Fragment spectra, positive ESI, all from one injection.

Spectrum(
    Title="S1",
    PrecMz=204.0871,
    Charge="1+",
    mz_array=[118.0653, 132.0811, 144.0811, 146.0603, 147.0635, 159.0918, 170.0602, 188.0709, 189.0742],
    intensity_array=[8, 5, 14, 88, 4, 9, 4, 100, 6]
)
Ion formula C8H14NO5+; adduct and structure open. A better scan would help confirm this. Some main peaks are unassigned, so the spectrum may be mixed. tR 1.0 min.

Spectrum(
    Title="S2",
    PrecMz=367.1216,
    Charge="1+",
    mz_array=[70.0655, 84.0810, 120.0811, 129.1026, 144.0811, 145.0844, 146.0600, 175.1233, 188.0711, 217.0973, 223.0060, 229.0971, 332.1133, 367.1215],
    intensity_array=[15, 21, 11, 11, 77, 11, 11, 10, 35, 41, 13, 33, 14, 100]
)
Small ions: 144.0811 C10H10N+, 129.1026 C6H13N2O+, 120.0811 C8H10N+, 84.0810 C5H10N+, 70.0655 C4H8N+. Possible markers: 84.0810 (lysine or pipecolate immonium), 70.0655 (proline immonium). tR 1.0 min.

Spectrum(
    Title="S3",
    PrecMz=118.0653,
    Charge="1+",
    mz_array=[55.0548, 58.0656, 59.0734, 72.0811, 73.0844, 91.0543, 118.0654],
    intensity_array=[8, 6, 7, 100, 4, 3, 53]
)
Ion formula C8H8N+; adduct and structure open. tR 1.0 min.

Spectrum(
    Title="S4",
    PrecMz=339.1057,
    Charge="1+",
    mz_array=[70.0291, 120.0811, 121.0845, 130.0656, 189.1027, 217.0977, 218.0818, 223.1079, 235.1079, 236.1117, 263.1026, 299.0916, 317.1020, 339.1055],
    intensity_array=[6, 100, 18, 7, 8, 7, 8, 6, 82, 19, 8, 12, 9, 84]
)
Small ions: 130.0656 C9H8N+, 120.0811 C8H10N+, 70.0291 C3H4NO+. Possible markers: 120.0811 (phenylalanine immonium). tR 1.2 min.

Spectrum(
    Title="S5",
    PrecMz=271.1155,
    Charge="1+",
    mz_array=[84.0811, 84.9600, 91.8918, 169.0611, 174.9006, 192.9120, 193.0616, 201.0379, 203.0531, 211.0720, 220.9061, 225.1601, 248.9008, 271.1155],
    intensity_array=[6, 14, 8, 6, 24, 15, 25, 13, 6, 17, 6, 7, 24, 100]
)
Losses from the precursor: C5H8 to 203.0531. Small ions: 84.0811 C5H10N+. Possible markers: 84.0811 (lysine or pipecolate immonium). tR 1.2 min.

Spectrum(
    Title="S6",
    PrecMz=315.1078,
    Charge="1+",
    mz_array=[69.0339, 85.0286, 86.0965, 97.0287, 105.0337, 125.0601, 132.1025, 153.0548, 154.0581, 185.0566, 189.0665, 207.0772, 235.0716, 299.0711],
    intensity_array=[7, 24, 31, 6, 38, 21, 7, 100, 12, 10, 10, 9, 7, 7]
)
Losses from the precursor: C6H10O5 to 153.0548. Small ions: 153.0548 C8H9O3+, 132.1025 C6H14NO2+, 125.0601 C7H9O2+, 97.0287 C5H5O2+, 86.0965 C5H12N+, 85.0286 C4H5O2+, 69.0339 C4H5O+. Possible markers: 86.0965 (leucine or isoleucine immonium). tR 1.2 min.

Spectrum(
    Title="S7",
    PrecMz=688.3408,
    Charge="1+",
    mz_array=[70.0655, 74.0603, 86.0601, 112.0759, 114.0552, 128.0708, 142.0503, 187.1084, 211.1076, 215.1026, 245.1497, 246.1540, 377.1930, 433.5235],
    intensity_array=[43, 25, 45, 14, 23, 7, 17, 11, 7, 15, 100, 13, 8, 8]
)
Small ions: 142.0503 C6H8NO3+, 128.0708 C6H10NO2+, 114.0552 C5H8NO2+, 112.0759 C6H10NO+, 86.0601 C4H8NO+, 74.0603 C3H8NO+, 70.0655 C4H8N+. Possible markers: 70.0655 (proline immonium). tR 1.3 min.

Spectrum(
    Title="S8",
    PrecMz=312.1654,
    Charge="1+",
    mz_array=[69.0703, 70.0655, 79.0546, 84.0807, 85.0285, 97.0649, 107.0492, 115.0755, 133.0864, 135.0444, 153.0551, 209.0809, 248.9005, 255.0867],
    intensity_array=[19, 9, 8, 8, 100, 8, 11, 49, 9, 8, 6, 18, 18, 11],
    assignment=["C5H9+", "", "C6H7+", "", "C4H5O2+", "C6H9O+", "C7H7O+", "C6H11O2+", "C6H13O3+", "C8H7O2+", "C8H9O3+", "C11H13O4+", "", ""]
)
Ion formula probably C12H26NO8+. Estimated probability 0.71. tR 1.4 min.

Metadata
Species: Homo sapiens
Mass spectrometer: Q Exactive
Preparation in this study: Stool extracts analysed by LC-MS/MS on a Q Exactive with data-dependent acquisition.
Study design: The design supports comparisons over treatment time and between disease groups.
Sample: clinical group: Crohn's disease; material: feces; time: week 14
Title: Untargeted Metabolomics Samples UCSD
Keywords: untargeted metabolomics, LCMS
Repository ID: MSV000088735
